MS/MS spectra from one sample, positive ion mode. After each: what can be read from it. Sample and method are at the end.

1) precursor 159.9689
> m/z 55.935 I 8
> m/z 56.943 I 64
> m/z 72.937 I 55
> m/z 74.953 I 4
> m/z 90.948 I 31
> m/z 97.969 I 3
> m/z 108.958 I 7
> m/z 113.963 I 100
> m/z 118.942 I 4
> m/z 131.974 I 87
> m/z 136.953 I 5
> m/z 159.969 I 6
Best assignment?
Likely inorganic or metal-containing ion. Observed at 1.5 min. CE 40.

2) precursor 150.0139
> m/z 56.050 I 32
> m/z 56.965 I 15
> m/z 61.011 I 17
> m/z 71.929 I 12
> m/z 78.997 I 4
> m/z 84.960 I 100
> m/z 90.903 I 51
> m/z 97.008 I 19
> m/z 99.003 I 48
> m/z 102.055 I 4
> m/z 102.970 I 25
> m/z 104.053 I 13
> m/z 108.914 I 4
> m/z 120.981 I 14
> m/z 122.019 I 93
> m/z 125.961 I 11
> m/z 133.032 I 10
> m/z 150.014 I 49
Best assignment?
Likely inorganic or metal-containing ion. The spectrum may be mixed. Observed at 1.5 min. CE 40.

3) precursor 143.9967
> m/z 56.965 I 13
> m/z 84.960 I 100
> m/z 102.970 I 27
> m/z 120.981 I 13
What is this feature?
Likely inorganic or metal-containing ion. Observed at 1.4 min. CE 40.

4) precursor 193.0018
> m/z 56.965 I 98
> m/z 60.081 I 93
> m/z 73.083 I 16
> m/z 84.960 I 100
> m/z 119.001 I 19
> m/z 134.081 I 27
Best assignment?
Likely inorganic or metal-containing ion. A better scan would help confirm this. The spectrum may be mixed. Observed at 1.5 min. CE 40.

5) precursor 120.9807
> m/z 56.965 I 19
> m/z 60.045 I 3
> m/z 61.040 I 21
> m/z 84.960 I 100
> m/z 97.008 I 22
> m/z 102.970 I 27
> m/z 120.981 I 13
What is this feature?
Likely inorganic or metal-containing ion. Observed at 1.4 min. CE 40.

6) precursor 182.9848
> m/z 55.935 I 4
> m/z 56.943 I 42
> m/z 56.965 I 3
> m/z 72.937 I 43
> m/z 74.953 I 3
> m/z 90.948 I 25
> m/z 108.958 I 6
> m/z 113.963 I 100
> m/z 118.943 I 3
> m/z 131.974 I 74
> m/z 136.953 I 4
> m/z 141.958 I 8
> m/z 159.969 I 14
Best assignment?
Likely inorganic or metal-containing ion. Observed at 1.4 min. CE 40.

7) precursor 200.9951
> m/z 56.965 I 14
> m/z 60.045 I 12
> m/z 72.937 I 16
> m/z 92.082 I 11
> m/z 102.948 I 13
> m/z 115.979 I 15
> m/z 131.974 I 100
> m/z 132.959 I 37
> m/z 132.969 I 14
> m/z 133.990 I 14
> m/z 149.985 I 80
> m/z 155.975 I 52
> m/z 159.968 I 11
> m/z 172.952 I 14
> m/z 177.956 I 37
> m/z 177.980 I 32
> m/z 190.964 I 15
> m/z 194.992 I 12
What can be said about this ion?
Likely inorganic or metal-containing ion. The spectrum may be mixed. Observed at 1.4 min. CE 40.

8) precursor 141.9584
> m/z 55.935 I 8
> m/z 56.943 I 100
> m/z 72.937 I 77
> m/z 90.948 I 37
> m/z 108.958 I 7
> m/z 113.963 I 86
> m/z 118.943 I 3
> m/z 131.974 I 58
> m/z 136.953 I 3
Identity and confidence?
Likely inorganic or metal-containing ion. Observed at 1.5 min. CE 40.

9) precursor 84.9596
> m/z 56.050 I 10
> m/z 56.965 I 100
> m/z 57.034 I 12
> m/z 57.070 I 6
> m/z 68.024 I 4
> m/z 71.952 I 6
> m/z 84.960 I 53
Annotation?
Likely inorganic or metal-containing ion. Observed at 1.4 min. CE 40.

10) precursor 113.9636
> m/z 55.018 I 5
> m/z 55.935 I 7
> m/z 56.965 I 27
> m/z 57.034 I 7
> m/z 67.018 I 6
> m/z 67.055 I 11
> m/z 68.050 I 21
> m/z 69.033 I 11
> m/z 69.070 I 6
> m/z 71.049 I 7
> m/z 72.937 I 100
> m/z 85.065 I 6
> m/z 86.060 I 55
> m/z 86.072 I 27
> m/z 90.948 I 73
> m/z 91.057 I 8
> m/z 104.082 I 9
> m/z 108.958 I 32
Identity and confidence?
Probably not a sample metabolite as such: iron adduct ion, FeC2H4NO+. The spectrum may be mixed. Observed at 1.5 min. CE 40.

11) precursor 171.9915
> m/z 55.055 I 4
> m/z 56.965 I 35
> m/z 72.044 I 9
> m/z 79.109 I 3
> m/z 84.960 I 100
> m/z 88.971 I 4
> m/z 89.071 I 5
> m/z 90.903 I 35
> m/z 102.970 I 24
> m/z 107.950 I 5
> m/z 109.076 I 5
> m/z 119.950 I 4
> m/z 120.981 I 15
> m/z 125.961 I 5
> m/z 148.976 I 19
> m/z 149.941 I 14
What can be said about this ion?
Likely inorganic or metal-containing ion. Observed at 1.5 min. CE 40.

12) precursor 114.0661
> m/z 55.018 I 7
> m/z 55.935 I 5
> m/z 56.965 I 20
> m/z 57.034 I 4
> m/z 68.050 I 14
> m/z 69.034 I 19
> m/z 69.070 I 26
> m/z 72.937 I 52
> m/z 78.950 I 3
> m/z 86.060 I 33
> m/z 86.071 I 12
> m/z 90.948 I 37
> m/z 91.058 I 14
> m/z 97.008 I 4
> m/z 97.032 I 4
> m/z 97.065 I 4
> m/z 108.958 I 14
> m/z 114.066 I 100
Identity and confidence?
Ion C4H8N3O+, likely [M+H]+ of C4H7N3O; structure open. The spectrum may be mixed. Observed at 1.5 min. CE 40.

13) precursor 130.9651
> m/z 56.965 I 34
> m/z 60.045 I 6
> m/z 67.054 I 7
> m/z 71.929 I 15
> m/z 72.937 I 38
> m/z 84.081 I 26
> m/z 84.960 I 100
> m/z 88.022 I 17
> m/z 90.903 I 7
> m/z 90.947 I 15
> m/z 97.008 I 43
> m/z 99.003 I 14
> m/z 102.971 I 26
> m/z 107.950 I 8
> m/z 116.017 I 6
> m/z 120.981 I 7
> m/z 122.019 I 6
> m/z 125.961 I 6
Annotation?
Likely inorganic or metal-containing ion. Observed at 1.4 min. CE 40.

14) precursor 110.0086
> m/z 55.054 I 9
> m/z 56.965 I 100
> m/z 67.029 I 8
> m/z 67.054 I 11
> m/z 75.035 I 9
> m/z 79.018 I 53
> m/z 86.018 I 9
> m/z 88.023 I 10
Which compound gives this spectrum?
Unknown. Observed at 1.5 min. CE 40.

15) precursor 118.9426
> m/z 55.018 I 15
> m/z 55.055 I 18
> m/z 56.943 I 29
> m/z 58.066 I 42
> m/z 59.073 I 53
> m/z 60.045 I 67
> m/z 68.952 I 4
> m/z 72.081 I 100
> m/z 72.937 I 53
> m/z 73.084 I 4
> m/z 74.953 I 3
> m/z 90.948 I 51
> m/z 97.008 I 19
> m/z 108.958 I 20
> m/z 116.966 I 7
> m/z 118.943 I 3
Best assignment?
Probably not a sample metabolite as such: iron adduct ion, FeCH3O3+. Observed at 1.5 min. CE 40.

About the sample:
Organism or sample type: Canis lupus familiaris
Instrument: Thermo Q Exactive Orbitrap
Material: serum
Sample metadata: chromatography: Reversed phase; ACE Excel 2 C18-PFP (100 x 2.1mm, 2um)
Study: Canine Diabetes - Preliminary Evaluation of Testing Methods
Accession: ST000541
